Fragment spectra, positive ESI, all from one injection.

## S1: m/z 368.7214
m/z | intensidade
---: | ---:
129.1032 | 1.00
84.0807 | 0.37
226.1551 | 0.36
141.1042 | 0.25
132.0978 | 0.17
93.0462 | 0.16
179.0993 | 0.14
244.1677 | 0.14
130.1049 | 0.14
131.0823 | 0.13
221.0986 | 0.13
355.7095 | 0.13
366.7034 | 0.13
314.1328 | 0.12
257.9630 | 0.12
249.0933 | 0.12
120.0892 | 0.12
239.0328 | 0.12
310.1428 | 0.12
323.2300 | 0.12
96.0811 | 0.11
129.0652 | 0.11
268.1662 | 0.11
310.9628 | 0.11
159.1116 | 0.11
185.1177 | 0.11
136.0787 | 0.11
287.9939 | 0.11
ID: Small ions: 129.1032 C6H13N2O+, 129.0652 C5H9N2O2+, 96.0811 C6H10N+, 84.0807 C5H10N+. Commonly read as 84.0807 (lysine or pipecolate immonium), though other structures fit. No formula scored well. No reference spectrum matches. Elutes at 160 s.

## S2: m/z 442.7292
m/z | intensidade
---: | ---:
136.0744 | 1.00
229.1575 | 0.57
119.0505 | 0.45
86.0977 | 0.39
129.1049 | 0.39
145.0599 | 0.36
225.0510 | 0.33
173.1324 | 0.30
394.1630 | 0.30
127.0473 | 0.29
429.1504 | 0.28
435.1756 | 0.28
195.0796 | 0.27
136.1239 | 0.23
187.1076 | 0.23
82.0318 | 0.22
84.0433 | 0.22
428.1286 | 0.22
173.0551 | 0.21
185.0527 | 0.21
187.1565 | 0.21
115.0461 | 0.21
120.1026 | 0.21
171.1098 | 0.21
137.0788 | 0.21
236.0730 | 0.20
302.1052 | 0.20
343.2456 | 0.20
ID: Small ions: 173.1324 C13H17+, 173.0551 C6H9N2O4+, 145.0599 C5H9N2O3+, 120.1026 C5H14NO2+. No formula scored well. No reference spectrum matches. Elutes at 213 s.

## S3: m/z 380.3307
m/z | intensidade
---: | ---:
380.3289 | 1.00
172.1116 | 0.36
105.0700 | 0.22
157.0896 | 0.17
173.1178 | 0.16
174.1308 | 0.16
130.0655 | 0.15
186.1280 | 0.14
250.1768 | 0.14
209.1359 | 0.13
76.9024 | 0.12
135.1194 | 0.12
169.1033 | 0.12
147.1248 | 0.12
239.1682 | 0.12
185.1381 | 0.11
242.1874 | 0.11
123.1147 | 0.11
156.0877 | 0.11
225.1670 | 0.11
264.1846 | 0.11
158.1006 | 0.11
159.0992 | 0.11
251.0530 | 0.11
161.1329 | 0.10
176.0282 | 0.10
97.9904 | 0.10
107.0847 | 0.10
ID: Small ions: 172.1116 C12H14N+, 161.1329 C12H17+, 147.1248 C5H15N4O+, 130.0655 C9H8N+, 105.0700 C8H9+. Commonly read as 130.0655 (indole methylene), though other structures fit. Tentative formulas, best first: C27H42N+ 0.36. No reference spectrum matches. Elutes at 493 s.

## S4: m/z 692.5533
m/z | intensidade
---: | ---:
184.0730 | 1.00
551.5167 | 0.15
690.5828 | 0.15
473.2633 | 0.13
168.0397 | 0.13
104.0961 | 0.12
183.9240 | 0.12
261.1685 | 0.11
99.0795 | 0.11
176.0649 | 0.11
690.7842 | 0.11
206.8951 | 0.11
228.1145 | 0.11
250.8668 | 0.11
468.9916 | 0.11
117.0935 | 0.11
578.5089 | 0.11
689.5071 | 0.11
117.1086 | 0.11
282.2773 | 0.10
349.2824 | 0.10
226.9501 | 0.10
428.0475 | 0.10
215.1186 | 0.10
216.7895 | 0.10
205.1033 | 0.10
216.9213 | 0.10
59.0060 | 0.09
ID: Ion formula probably C38H79NO7P+. A better scan would help confirm this. Elutes at 586 s.

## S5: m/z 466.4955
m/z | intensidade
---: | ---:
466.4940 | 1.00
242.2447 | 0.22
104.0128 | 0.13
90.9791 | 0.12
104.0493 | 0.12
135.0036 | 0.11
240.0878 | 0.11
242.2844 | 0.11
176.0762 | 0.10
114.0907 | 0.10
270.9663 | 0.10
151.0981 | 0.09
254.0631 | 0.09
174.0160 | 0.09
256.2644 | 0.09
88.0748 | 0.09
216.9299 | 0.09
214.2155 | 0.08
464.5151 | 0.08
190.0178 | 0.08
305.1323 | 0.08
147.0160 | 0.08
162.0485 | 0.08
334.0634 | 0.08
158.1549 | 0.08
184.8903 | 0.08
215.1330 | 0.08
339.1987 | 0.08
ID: Small ions: 158.1549 C9H20NO+, 104.0493 C7H6N+, 88.0748 C4H10NO+. No formula scored well. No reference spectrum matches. Elutes at 725 s.

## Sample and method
Organism: Homo sapiens
MS platform: maXis
Preparation in this study: Sputum thawed, extracted with ethyl acetate/methanol or ethanol, diluted in methanol with ampicillin standard; UPLC Kinetex C18 column, 0.1% formic acid water/acetonitrile gradient, Bruker maXis impact qTOF.
Material: sputum
Method: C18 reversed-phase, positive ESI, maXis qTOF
Study: Cross Sectional CF Sputum Samples
Keywords: cystic fibrosis, sputum
